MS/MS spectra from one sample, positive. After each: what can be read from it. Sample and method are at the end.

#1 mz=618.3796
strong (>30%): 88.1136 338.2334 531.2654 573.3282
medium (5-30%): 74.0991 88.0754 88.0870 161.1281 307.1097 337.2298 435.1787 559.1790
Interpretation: Fragments with one fitting formula: 88.0870 C3H10N3+, 88.0754 C4H10NO+. No confident formula. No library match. Elutes at 3.1 min.

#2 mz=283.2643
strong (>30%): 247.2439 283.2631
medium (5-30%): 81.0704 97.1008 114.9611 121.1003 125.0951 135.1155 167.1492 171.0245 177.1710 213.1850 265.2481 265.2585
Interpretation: Ion formula probably C18H35O2+. Elutes at 3.1 min.

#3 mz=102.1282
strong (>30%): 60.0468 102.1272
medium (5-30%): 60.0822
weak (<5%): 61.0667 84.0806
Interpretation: Ion formula probably C6H16N+. Elutes at 3.1 min.

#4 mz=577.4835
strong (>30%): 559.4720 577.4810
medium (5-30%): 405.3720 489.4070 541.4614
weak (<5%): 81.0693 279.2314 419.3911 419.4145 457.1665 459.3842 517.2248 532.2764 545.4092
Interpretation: Ion formula probably C36H65O5+. (p = 0.56). Elutes at 3.2 min.
Peaks: m/z 81.0693 C6H9+; m/z 279.2314 C18H31O2+; m/z 405.3720 C27H49O2+; m/z 419.3911 C28H51O2+; m/z 459.3842 C30H51O3+; m/z 489.4070 C35H53O+ (CH12O4 lost); m/z 541.4614 C36H61O3+ (2 H2O lost); m/z 559.4720 C36H63O4+ (H2O lost); m/z 577.4810 C36H65O5+ (precursor)

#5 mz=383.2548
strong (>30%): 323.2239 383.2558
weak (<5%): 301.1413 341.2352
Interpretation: Ion formula probably C20H40KO4+. This ion alone may not settle the call. Elutes at 3.2 min.

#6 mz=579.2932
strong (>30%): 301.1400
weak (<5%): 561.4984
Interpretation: Ion formula C32H44NaO8+; adduct and structure open. A better scan would help confirm this. (p = 0.91). Elutes at 3.2 min.
Peaks: m/z 301.1400 C16H22NaO4+

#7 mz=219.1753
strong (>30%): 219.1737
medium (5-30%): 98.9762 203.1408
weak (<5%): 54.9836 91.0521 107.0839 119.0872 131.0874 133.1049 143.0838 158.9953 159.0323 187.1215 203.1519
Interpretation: Ion formula C15H23O+; adduct and structure open. A better scan would help confirm this. Elutes at 3.2 min.

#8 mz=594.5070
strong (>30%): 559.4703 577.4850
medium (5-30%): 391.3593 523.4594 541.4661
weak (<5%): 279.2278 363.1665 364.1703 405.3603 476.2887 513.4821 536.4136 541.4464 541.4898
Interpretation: Ion C36H68NO5+, likely [M+NH4]+ of C36H64O5; structure open. (p = 0.83). Elutes at 3.2 min.
Peaks: m/z 391.3593 C26H47O2+; m/z 559.4703 C36H63O4+ (H2O + NH3 lost); m/z 577.4850 C36H65O5+ (NH3 lost)

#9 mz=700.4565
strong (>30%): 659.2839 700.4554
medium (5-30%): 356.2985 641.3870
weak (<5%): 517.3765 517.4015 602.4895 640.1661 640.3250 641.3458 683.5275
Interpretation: Ion formula probably C35H68NNaO9P+. This ion alone may not settle the call. Elutes at 3.3 min.

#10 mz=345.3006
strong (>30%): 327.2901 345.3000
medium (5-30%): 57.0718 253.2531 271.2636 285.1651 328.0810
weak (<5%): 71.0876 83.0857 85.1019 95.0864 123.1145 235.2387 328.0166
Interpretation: A weak lead: MG 17:0, C20H40O4, [M+H]+. (p = 0.62). Elutes at 3.3 min.
Peaks: m/z 85.1019 C6H13+; m/z 95.0864 C7H11+; m/z 253.2531 C17H33O+ (C3H8O3 lost); m/z 271.2636 C17H35O2+ (C3H6O2 lost); m/z 327.2901 C20H39O3+ (H2O lost); m/z 345.3000 C20H41O4+ (precursor)

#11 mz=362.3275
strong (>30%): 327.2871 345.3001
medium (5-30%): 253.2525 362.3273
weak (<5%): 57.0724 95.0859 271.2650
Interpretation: Ion formula C20H44NO4+; adduct and structure open. Elutes at 3.3 min.

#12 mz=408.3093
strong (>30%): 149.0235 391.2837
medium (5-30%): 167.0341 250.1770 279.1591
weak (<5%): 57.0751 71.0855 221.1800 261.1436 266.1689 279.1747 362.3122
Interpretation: Ion C24H42NO4+, likely [M+NH4]+ of C24H38O4; structure open. (p = 0.87). Elutes at 3.4 min.
Peaks: m/z 71.0855 C5H11+; m/z 149.0235 C8H5O3+; m/z 167.0341 C8H7O4+; m/z 279.1591 C16H23O4+; m/z 391.2837 C24H39O4+ (NH3 lost)
Ranked candidates for C24H38O4 [M+NH4]+: Bis(2-ethylhexyl) terephthalate, CCCCC(CC)COC(=O)c1ccc(C(=O)OCC(CC)CCCC)cc1 0.30; bis(2-ethylhexyl) benzene-1,3-dicarboxylate, CCCCC(CC)COC(=O)c1cccc(C(=O)OCC(CC)CCCC)c1 0.09; dioctyl benzene-1,4-dicarboxylate, CCCCCCCCOC(=O)c1ccc(C(=O)OCCCCCCCC)cc1 0.06; bis(6-methylheptyl) benzene-1,3-dicarboxylate, CC(C)CCCCCOC(=O)c1cccc(C(=O)OCCCCCC(C)C)c1 0.04; dioctyl benzene-1,3-dicarboxylate, CCCCCCCCOC(=O)c1cccc(C(=O)OCCCCCCCC)c1 0.04; other 0.47

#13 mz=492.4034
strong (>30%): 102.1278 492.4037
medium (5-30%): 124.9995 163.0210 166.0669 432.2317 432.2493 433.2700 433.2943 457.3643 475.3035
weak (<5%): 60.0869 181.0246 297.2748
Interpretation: Ion formula probably C30H54NO4+. A better scan would help confirm this. (p = 0.78). Elutes at 3.4 min.

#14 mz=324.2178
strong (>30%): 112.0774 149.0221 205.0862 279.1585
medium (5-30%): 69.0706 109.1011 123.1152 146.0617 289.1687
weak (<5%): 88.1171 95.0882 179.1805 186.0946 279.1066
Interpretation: Ion formula C18H30NO4+; adduct and structure open. A better scan would help confirm this. Elutes at 3.5 min.

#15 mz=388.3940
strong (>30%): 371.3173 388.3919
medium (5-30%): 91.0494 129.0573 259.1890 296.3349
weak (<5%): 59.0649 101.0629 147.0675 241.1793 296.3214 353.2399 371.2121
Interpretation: Ion formula probably C27H50N+. Elutes at 3.5 min.

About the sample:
Run type: pooled QC
Project: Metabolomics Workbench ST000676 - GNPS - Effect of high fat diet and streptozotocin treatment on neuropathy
